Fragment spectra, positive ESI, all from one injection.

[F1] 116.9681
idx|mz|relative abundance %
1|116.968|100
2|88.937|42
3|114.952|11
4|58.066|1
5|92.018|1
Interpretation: Reads as inorganic or metal-containing ion. (p = 0.80). Eluted at 1034 s.

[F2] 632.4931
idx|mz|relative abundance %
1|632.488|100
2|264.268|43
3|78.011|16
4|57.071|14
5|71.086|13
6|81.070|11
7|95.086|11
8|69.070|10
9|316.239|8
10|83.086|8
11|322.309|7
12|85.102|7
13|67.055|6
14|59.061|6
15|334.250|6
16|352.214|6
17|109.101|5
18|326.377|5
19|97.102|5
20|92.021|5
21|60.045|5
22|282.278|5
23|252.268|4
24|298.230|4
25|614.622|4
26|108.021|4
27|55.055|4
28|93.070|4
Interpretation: Small ions: 109.101 C8H13+, 97.102 C7H13+, 95.086 C7H11+, 93.070 C7H9+, 85.102 C6H13+, 83.086 C6H11+, 81.070 C6H9+, 71.086 C5H11+, 69.070 C5H9+, 67.055 C5H7+, 55.055 C4H7+. Eluted at 1034 s.

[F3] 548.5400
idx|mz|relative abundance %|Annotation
1|71.086|100|C5H11+
2|57.071|81|C4H9+
3|85.102|57|C6H13+
4|266.283|44|
5|83.086|26|C6H11+
6|69.071|25|C5H9+
7|95.086|23|C7H11+
8|284.294|19|C18H38NO+
9|81.070|17|C6H9+
10|97.102|15|C7H13+
11|265.252|13|C18H33O+
12|67.055|12|C5H7+
13|109.101|12|C8H13+
14|100.113|11|C6H14N+
15|268.299|11|
16|121.101|9|C9H13+
17|135.117|9|C10H15+
18|93.070|9|C7H9+
19|55.055|8|C4H7+
20|107.086|6|C8H11+
21|149.132|6|C11H17+
22|247.242|5|C18H31+
23|284.330|5|
24|254.284|5|C17H36N+
25|99.117|5|C7H15+
26|79.055|5|C6H7+
27|97.065|5|C6H9O+
28|123.117|4|C9H15+
Interpretation: Ion formula probably C36H70NO2+. (p = 0.57). Eluted at 1035 s.
Chance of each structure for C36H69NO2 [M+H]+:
[[(Z)-octadec-9-enyl]amino] (Z)-octadec-9-enoate, CCCCCCCCC=CCCCCCCCCNOC(=O)CCCCCCCC=CCCCCCCCC 10%
[(Z)-18-aminooctadec-9-enyl] (Z)-octadec-9-enoate, CCCCCCCCC=CCCCCCCCC(=O)OCCCCCCCCC=CCCCCCCCCN 5%
none of these 85%

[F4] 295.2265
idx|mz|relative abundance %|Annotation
1|277.216|100|
2|179.143|78|C12H19O+
3|93.070|42|C7H9+
4|81.070|41|C6H9+
5|151.112|37|C10H15O+
6|67.055|33|C5H7+
7|71.086|29|C5H11+
8|107.086|29|C8H11+
9|79.055|29|C6H7+
10|135.117|27|C10H15+
11|95.086|27|C7H11+
12|121.101|25|C9H13+
13|99.081|23|C6H11O+
14|69.071|23|C5H9+
15|81.034|19|C5H5O+
16|109.101|17|C8H13+
17|161.132|17|C12H17+
18|133.101|16|C10H13+
19|119.086|15|C9H11+
20|95.049|15|C6H7O+
21|91.055|15|C7H7+
22|105.070|15|C8H9+
23|116.968|14|
24|195.036|14|
25|83.050|11|C5H7O+
26|149.132|11|C11H17+
27|83.086|10|C6H11+
28|278.219|10|
Interpretation: Likely formula C18H30O3 ([M+H]+, ion C18H31O3+). (p = 0.91). Eluted at 1035 s.

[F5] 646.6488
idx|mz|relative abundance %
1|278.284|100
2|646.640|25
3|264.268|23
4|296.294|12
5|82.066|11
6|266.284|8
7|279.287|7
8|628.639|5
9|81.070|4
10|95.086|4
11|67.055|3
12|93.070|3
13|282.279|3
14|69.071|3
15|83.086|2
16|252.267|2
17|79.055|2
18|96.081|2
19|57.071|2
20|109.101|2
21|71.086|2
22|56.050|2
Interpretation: Ion formula C43H84NO2+; adduct and structure open. Eluted at 1035 s.

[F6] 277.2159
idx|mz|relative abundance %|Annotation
1|277.215|100|C18H29O2+ precursor
2|217.017|65|
3|93.070|58|C7H9+
4|81.070|38|C6H9+
5|107.086|36|C8H11+
6|135.117|35|C10H15+
7|79.055|33|C6H7+
8|67.055|29|C5H7+
9|121.101|28|C9H13+
10|179.143|26|C12H19O+
11|95.086|24|C7H11+
12|151.111|23|C10H15O+
13|71.086|20|C5H11+
14|69.070|19|C5H9+
15|81.034|17|C5H5O+
16|95.049|16|C6H7O+
17|91.055|15|C7H7+
18|105.070|15|C8H9+
19|133.101|14|C10H13+
20|149.132|14|C11H17+
21|99.081|13|C6H11O+
22|161.132|13|C12H17+
23|109.101|12|C8H13+
24|119.085|11|C9H11+
25|83.086|11|C6H11+
26|147.116|10|C11H15+
27|259.205|8|
28|55.055|7|C4H7+
Interpretation: Ion formula C18H29O2+; adduct and structure open. (p = 1.00). Eluted at 1035 s.

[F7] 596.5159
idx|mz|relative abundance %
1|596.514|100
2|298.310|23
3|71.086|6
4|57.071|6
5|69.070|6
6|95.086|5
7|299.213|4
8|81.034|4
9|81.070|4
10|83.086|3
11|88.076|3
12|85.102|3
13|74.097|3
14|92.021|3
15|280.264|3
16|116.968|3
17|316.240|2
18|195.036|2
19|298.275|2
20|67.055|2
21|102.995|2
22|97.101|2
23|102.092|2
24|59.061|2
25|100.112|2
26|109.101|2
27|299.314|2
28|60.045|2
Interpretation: Small ions: 109.101 C8H13+, 102.092 C5H12NO+, 100.112 C6H14N+, 97.101 C7H13+, 95.086 C7H11+, 88.076 C4H10NO+, 85.102 C6H13+, 83.086 C6H11+, 81.070 C6H9+, 81.034 C5H5O+, 74.097 C4H12N+, 71.086 C5H11+, 69.070 C5H9+, 67.055 C5H7+, 60.045 C2H6NO+, 59.061 C2H7N2+. Eluted at 1037 s.

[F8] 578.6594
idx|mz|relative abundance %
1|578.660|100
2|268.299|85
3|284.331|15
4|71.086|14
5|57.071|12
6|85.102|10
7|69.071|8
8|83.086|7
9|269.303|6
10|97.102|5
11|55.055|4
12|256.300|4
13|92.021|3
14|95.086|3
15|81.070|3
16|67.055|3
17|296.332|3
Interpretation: Ion formula probably C40H84N+. Eluted at 1037 s.

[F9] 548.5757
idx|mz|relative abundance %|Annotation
1|548.576|100|C37H74NO+ precursor
2|284.330|14|
3|71.086|14|C5H11+
4|57.071|14|C4H9+
5|85.102|10|C6H13+
6|69.071|5|C5H9+
7|60.953|4|
8|266.284|4|C18H36N+
9|366.372|3|C24H48NO+
10|95.086|3|C7H11+
11|83.086|3|C6H11+
12|97.101|3|C7H13+
13|100.112|2|C6H14N+
14|81.070|2|C6H9+
15|352.358|2|C23H46NO+
16|268.299|2|
17|55.055|2|C4H7+
18|67.055|2|C5H7+
19|380.388|2|
20|286.311|1|C18H40NO+
21|254.284|1|C17H36N+
22|58.029|1|C2H4NO+
23|109.101|1|C8H13+
24|394.405|1|C26H52NO+
25|60.950|1|
26|284.296|1|C18H38NO+
27|100.076|1|C5H10NO+
28|135.117|1|C10H15+
Interpretation: Likely formula C37H73NO ([M+H]+, ion C37H74NO+). Likely class: Fatty Acyls. (p = 0.88). Eluted at 1038 s.
Chance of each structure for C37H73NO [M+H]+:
CCCCCCCCC=CCCCCCCCC(=O)N(C)CCCCCCCCCCCCCCCCCC (in silico) 7%
CCCCCCCCC=CCCCCCCCC(=O)NCCCCCCCCCCCCCCCCCCC (in silico) 5%
none of these 88%

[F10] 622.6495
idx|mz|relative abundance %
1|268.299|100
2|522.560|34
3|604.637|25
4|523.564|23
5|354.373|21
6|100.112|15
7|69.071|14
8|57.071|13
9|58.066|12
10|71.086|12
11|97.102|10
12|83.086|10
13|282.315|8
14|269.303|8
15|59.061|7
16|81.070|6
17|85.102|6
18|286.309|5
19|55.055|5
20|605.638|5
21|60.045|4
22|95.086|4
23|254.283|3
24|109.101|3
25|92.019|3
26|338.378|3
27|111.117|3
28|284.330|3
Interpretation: Likely formula C41H83NO2 ([M+H]+, ion C41H84NO2+). Eluted at 1038 s.

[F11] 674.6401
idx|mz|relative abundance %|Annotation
1|674.643|100|C42H85NNaO3+ precursor
2|369.351|48|
3|95.086|31|C7H11+
4|147.117|27|C11H15+
5|81.070|25|C6H9+
6|370.354|24|
7|109.102|19|C8H13+
8|161.132|17|C12H17+
9|135.117|16|C10H15+
10|93.070|15|C7H9+
11|121.101|15|C9H13+
12|71.086|14|C5H11+
13|149.132|12|C11H17+
14|480.512|12|
15|69.070|12|C5H9+
16|305.248|11|
17|57.071|11|C4H9+
18|107.085|10|C8H11+
19|85.102|9|C6H13+
20|105.070|9|C8H9+
21|123.117|8|C9H15+
22|124.048|8|
23|67.055|8|C5H7+
24|133.101|8|C10H13+
25|100.112|8|C6H14N+
26|83.086|7|C6H11+
27|119.086|7|C9H11+
28|175.148|7|C13H19+
Interpretation: Tentatively the lipid Cer 42:0;O2 (C42H85NO3, [M+Na]+). This ion alone may not settle the call. (p = 0.64). Eluted at 1038 s.

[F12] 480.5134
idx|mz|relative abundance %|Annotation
1|480.512|100|C32H66NO+ precursor
2|254.284|17|
3|57.071|9|C4H9+
4|71.086|7|C5H11+
5|85.102|5|C6H13+
6|268.299|4|
7|69.070|3|C5H9+
8|310.345|3|
9|58.066|2|C3H8N+
10|100.076|2|C5H10NO+
11|60.045|2|C2H6NO+
12|92.023|2|
13|255.286|2|
14|73.029|1|
15|81.070|1|C6H9+
16|270.279|1|C17H36NO+
17|95.086|1|C7H11+
18|89.060|1|
19|83.086|1|C6H11+
20|436.480|1|
21|477.015|1|
22|462.496|1|
23|331.027|1|
Interpretation: Ion formula C32H66NO+; adduct and structure open. (p = 0.92). Eluted at 1039 s.

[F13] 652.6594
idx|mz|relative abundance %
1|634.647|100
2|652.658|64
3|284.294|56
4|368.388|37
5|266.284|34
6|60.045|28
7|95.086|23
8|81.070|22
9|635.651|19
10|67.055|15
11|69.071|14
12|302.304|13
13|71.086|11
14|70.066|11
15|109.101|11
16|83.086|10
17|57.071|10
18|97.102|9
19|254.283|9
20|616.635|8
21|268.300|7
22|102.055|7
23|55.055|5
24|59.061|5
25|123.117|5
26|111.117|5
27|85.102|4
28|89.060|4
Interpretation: Probably Cer 42:0;O2, C42H85NO3, as [M+H]+. Eluted at 1040 s.

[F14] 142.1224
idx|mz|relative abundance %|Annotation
1|84.081|100|C5H10N+
2|142.122|93|C8H16NO+ precursor
3|58.066|48|C3H8N+
4|71.061|10|
5|72.045|9|C3H6NO+
6|83.086|8|C6H11+
7|60.045|6|C2H6NO+
8|83.050|6|C5H7O+
9|92.022|6|
10|100.112|4|
11|85.085|4|
12|100.937|3|
13|98.984|2|
14|81.070|2|
15|82.065|2|
Interpretation: Likely formula C8H15NO ([M+H]+, ion C8H16NO+). (p = 0.71). Eluted at 1040 s.

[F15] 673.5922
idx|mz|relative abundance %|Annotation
1|369.351|100|
2|150.022|97|
3|284.331|81|
4|71.086|71|C5H11+
5|57.071|60|C4H9+
6|85.102|48|C6H13+
7|81.070|40|C6H9+
8|95.086|36|C7H11+
9|147.117|31|C11H15+
10|109.101|30|C8H13+
11|135.117|30|C10H15+
12|161.132|27|C12H17+
13|673.590|27|C47H77O2+ precursor
14|285.334|25|
15|305.246|21|
16|69.070|17|C5H9+
17|420.314|17|
18|83.086|17|C6H11+
19|93.070|17|C7H9+
20|149.132|17|C11H17+
21|121.101|16|C9H13+
22|370.354|16|
23|175.147|15|C13H19+
24|480.513|15|
25|67.055|13|C5H7+
26|119.085|13|C9H11+
27|107.086|13|C8H11+
28|105.070|11|C8H9+
Interpretation: Ion formula C47H77O2+; adduct and structure open. Likely class: Steroids and steroid derivatives. A better scan would help confirm this. (p = 0.90). Eluted at 1041 s.

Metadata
Species: Homo sapiens
Instrument: Q-Exactive MS
Study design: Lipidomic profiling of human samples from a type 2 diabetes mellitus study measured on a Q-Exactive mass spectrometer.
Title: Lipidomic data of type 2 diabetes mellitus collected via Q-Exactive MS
